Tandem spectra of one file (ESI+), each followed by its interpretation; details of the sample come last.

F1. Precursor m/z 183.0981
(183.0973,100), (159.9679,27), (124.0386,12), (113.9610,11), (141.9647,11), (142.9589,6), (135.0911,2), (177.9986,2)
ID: Ion formula probably C6H11N6O+. A better scan would help confirm this. RT = 1.8 min

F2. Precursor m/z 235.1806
(235.1803,100) <C14H23N2O+ (precursor)>, (86.0952,10) <C5H12N+ loss of C9H11NO>, (87.0996,1)
ID: Likely formula C14H22N2O ([M+H]+, ion C14H23N2O+). A better scan would help confirm this. (p = 0.91). RT = 2.3 min

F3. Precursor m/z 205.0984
(188.0717,100) <C11H10NO2+ loss of NH3>, (205.0964,27) <C11H13N2O2+ (precursor)>, (189.0762,15), (146.0566,12), (159.0956,5), (144.0799,4) <C10H10N+ loss of CH3NO2>
ID: Likely Tryptophan, NC(Cc1c[nH]c2ccccc12)C(=O)O (C11H12N2O2, [M+H]+). (p = 0.82). RT = 1.8 min.
Structure candidates for C11H12N2O2 [M+H]+, most likely first: 0.82 Tryptophan, NC(Cc1c[nH]c2ccccc12)C(=O)O; 0.18 something else

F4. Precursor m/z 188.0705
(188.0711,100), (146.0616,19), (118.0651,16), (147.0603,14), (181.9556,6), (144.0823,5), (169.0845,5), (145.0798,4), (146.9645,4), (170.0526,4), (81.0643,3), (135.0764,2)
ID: Composition C11H10NO2+; not identified further. RT = 1.8 min

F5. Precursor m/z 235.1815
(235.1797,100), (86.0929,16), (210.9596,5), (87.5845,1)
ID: Ion formula probably C14H23N2O+. A better scan would help confirm this. RT = 2.2 min

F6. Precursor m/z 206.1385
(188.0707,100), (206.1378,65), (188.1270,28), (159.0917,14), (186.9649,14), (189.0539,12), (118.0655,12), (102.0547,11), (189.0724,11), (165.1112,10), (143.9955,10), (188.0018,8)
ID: Composition C9H20NO4+; not identified further. A better scan would help confirm this. RT = 1.3 min

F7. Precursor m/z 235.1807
(235.1815,100) <C14H23N2O+ (precursor)>, (86.0952,13) <C5H12N+ loss of C9H11NO>, (87.0996,1)
ID: Likely formula C14H22N2O ([M+H]+, ion C14H23N2O+). A better scan would help confirm this. (p = 0.91). RT = 2.3 min

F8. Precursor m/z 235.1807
(235.1813,100) <C14H23N2O+ (precursor)>, (86.0957,15) <C5H12N+ loss of C9H11NO>, (210.9563,1), (233.1655,1), (193.9608,1), (194.9477,1), (217.1723,1)
ID: Likely formula C14H22N2O ([M+H]+, ion C14H23N2O+). (p = 0.88). RT = 2.3 min

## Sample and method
Organism: Homo sapiens
Acquired on: maXis
Preparation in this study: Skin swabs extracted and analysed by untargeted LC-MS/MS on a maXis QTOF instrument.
Clinical group: psoriasis
Material: skin swab
Dataset: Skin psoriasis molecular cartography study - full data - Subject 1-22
